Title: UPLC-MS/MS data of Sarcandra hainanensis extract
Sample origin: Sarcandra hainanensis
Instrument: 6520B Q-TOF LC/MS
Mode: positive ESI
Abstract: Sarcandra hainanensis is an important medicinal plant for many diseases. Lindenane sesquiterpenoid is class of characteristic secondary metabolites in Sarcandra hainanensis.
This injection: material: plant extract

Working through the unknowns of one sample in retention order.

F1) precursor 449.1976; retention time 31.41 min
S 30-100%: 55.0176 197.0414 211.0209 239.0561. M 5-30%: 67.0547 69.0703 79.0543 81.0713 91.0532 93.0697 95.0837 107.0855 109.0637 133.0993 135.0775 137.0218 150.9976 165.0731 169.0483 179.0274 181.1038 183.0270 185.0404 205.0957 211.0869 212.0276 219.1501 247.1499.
Small ions: 107.0855 C8H11+, 93.0697 C7H9+, 79.0543 C6H7+, 69.0703 C5H9+, 67.0547 C5H7+, 55.0176 C3H3O+.

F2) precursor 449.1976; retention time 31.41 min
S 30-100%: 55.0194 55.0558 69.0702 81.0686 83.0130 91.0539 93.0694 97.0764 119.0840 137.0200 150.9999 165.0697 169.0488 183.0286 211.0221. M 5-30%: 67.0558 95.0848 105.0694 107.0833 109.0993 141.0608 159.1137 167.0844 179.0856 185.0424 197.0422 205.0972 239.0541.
Small ions: 105.0694 C8H9+, 97.0764 C5H9N2+, 95.0848 C7H11+, 93.0694 C7H9+, 91.0539 C7H7+, 83.0130 C4H3O2+, 69.0702 C5H9+.

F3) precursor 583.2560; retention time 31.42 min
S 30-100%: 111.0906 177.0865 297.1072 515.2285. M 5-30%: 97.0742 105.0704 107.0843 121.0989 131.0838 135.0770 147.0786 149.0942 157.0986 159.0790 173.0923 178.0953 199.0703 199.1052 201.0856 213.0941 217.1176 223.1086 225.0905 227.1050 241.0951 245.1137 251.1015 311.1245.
Small ions: 105.0704 C8H9+.

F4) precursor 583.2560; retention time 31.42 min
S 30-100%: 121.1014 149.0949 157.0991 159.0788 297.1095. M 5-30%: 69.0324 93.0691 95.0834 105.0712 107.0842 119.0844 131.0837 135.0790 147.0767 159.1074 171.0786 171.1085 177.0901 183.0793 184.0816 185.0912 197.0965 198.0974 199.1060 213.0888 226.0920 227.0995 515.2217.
Small ions: 121.1014 C9H13+, 93.0691 C7H9+.

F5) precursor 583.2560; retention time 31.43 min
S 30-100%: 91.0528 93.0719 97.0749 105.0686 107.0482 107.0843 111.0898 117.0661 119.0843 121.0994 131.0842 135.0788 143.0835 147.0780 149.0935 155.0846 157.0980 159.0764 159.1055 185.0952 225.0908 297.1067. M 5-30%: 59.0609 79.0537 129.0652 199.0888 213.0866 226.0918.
Small ions: 155.0846 C12H11+, 79.0537 C6H7+, 59.0609 C2H7N2+.

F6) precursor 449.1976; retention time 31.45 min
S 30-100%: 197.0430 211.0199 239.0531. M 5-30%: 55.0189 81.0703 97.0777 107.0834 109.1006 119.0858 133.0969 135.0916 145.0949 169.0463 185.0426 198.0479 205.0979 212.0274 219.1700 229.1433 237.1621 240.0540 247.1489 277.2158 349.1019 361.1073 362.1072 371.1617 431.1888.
Formula candidates: C18H34NaO11+ 0.50. Precursor loses H2O to 431.1888. Small ions: 119.0858 C9H11+, 109.1006 C8H13+, 81.0703 C6H9+, 55.0189 C3H3O+.

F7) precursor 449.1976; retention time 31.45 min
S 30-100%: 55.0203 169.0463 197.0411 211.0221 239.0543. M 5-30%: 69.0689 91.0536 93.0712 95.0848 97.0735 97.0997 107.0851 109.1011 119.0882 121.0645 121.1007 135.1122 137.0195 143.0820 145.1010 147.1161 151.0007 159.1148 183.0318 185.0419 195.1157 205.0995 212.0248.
Small ions: 147.1161 C11H15+, 145.1010 C11H13+, 121.1007 C9H13+, 109.1011 C8H13+, 107.0851 C8H11+, 97.0997 C7H13+, 95.0848 C7H11+, 91.0536 C7H7+, 69.0689 C5H9+.

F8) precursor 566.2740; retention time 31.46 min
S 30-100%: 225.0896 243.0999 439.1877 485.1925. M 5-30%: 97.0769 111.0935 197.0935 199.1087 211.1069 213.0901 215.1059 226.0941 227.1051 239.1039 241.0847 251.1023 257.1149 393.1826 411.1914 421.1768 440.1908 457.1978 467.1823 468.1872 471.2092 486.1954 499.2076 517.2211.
Ion formula probably C33H36N5O4+.
Peak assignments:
211.1069: C10H15N2O3+
213.0901: C14H13O2+
215.1059: C14H15O2+
225.0896: C15H13O2+
227.1051: C15H15O2+
241.0847: C15H13O3+
243.0999: C15H15O3+
251.1023: C12H15N2O4+
257.1149: C16H17O3+
393.1826: C28H25O2+
411.1914: C28H27O3+
421.1768: C29H25O3+
457.1978: C30H25N4O+
467.1823: C31H23N4O+
485.1925: C31H25N4O2+
499.2076: C32H27N4O2+
517.2211: C32H29N4O3+

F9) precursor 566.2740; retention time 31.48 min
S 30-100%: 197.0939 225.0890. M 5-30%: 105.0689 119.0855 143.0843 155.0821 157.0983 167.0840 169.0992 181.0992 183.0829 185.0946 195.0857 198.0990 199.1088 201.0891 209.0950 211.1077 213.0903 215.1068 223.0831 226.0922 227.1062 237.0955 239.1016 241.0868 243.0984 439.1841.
Ion formula probably C32H40NO8+.
Peak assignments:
105.0689: C8H9+
119.0855: C9H11+
143.0843: C11H11+
167.0840: C13H11+
169.0992: C13H13+
181.0992: C14H13+
185.0946: C13H13O+
195.0857: C7H15O6+
197.0939: C14H13O+
201.0891: C13H13O2+
209.0950: C15H13O+
213.0903: C14H13O2+
215.1068: C14H15O2+
225.0890: C15H13O2+
227.1062: C15H15O2+
237.0955: C9H17O7+
241.0868: C18H11N+•
243.0984: C15H15O3+

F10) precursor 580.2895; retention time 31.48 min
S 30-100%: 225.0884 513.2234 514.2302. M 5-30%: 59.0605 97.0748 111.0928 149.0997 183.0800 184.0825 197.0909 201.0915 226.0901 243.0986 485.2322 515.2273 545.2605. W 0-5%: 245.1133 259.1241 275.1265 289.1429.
Likely formula C33H38O8 ([M+NH4]+, ion C33H42NO8+). Class: Prenol lipids.
Peak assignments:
183.0800: C13H11O+
201.0915: C13H13O2+
225.0884: C15H13O2+
243.0986: C15H15O3+
275.1265: C16H19O4+
289.1429: C17H21O4+
485.2322: C31H33O5+
513.2234: C32H33O6+
514.2302: C32H34O6+•

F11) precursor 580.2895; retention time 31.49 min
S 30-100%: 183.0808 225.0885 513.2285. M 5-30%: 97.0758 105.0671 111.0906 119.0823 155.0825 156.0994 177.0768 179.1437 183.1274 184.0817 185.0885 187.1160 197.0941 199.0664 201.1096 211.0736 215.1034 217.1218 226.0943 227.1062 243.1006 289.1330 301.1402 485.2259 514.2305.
Likely formula C33H38O8 ([M+NH4]+, ion C33H42NO8+). Class: Prenol lipids. A better scan would help confirm this.
Peak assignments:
183.0808: C13H11O+
197.0941: C14H13O+
201.1096: C10H17O4+
211.0736: C14H11O2+
217.1218: C14H17O2+
225.0885: C15H13O2+
227.1062: C15H15O2+
243.1006: C15H15O3+
301.1402: C18H21O4+
513.2285: C32H33O6+

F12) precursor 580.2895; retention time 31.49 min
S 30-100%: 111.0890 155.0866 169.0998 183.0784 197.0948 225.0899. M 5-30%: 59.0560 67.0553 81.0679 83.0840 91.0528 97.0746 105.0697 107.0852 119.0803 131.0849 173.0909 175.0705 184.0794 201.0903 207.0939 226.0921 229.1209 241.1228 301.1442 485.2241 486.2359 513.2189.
Likely formula C33H38O8 ([M+NH4]+, ion C33H42NO8+). Class: Prenol lipids. A better scan would help confirm this.
Peak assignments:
83.0840: C6H11+
91.0528: C7H7+
105.0697: C8H9+
107.0852: C8H11+
131.0849: C10H11+
169.0998: C13H13+
183.0784: C13H11O+
197.0948: C14H13O+
201.0903: C13H13O2+
225.0899: C15H13O2+
229.1209: C15H17O2+
241.1228: C16H17O2+
486.2359: C31H34O5+•

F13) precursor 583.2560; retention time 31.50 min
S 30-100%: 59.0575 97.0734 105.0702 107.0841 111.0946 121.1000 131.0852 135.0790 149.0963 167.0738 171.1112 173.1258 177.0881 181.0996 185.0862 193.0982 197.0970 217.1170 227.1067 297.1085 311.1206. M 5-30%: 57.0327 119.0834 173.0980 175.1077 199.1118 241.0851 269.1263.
Small ions: 149.0963 C10H13O+, 131.0852 C10H11+, 105.0702 C8H9+, 57.0327 C3H5O+.

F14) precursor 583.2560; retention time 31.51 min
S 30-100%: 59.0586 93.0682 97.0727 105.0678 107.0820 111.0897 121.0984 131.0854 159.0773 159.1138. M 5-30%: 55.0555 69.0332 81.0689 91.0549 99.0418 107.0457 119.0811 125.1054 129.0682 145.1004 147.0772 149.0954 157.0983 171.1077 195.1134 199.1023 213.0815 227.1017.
Small ions: 145.1004 C11H13+, 131.0854 C10H11+, 91.0549 C7H7+.

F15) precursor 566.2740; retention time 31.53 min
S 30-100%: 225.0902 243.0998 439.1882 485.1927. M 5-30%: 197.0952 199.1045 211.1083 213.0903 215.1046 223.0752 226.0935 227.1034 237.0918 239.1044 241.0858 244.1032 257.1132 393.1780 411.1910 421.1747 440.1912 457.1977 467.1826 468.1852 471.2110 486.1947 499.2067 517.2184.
Ion formula probably C33H36N5O4+.
Peak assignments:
197.0952: C14H13O+
211.1083: C10H15N2O3+
213.0903: C14H13O2+
215.1046: C14H15O2+
223.0752: C15H11O2+
225.0902: C15H13O2+
239.1044: C16H15O2+
241.0858: C15H13O3+
243.0998: C15H15O3+
393.1780: C23H25N2O4+
411.1910: C28H27O3+
421.1747: C29H25O3+
467.1826: C31H23N4O+
485.1927: C31H25N4O2+
499.2067: C32H27N4O2+
517.2184: C32H29N4O3+

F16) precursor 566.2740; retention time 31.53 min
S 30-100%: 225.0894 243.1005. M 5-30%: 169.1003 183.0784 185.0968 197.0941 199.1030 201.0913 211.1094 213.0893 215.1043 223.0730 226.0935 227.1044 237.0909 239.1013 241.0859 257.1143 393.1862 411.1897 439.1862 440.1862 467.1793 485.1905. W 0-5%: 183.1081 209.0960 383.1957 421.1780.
Ion formula probably C32H40NO8+.
Peak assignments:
169.1003: C13H13+
183.0784: C13H11O+
197.0941: C14H13O+
201.0913: C13H13O2+
209.0960: C15H13O+
211.1094: C15H15O+
213.0893: C14H13O2+
215.1043: C14H15O2+
223.0730: C15H11O2+
225.0894: C15H13O2+
227.1044: C15H15O2+
237.0909: C16H13O2+
241.0859: C15H13O3+
243.1005: C15H15O3+
257.1143: C16H17O3+
383.1957: C27H27O2+
393.1862: C21H29O7+
421.1780: C29H25O3+
439.1862: C29H27O4+
467.1793: C30H27O5+
485.1905: C30H29O6+

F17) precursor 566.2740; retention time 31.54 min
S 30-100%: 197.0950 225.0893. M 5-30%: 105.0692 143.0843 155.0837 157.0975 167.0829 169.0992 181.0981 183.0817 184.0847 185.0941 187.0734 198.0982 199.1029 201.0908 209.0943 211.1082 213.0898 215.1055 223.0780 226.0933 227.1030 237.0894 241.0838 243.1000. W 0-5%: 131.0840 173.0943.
Ion formula probably C32H40NO8+.
Peak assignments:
105.0692: C8H9+
131.0840: C10H11+
143.0843: C11H11+
155.0837: C12H11+
169.0992: C13H13+
173.0943: C12H13O+
185.0941: C13H13O+
187.0734: C12H11O2+
197.0950: C14H13O+
201.0908: C13H13O2+
209.0943: C15H13O+
213.0898: C14H13O2+
215.1055: C14H15O2+
225.0893: C15H13O2+
237.0894: C16H13O2+
241.0838: C15H13O3+
243.1000: C15H15O3+

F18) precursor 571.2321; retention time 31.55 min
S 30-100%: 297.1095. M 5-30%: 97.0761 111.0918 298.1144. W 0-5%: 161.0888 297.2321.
Small ions: 111.0918 C6H11N2+, 97.0761 C5H9N2+.

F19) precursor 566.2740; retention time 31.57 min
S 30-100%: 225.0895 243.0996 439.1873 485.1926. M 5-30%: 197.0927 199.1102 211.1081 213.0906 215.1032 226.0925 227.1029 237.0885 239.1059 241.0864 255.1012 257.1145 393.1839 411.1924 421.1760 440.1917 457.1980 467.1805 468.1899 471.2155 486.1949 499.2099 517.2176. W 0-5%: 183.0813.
Ion formula probably C33H36N5O4+.
Peak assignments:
197.0927: C12H11N3+•
199.1102: C14H15O+
211.1081: C10H15N2O3+
213.0906: C14H13O2+
215.1032: C9H15N2O4+
225.0895: C15H13O2+
227.1029: C10H15N2O4+
239.1059: C16H15O2+
241.0864: C15H13O3+
243.0996: C15H15O3+
255.1012: C16H15O3+
393.1839: C28H25O2+
411.1924: C28H27O3+
421.1760: C29H25O3+
457.1980: C30H25N4O+
467.1805: C28H25N3O4+•
468.1899: C28H26N3O4+
471.2155: C31H27N4O+
485.1926: C31H25N4O2+
499.2099: C32H27N4O2+
517.2176: C32H29N4O3+
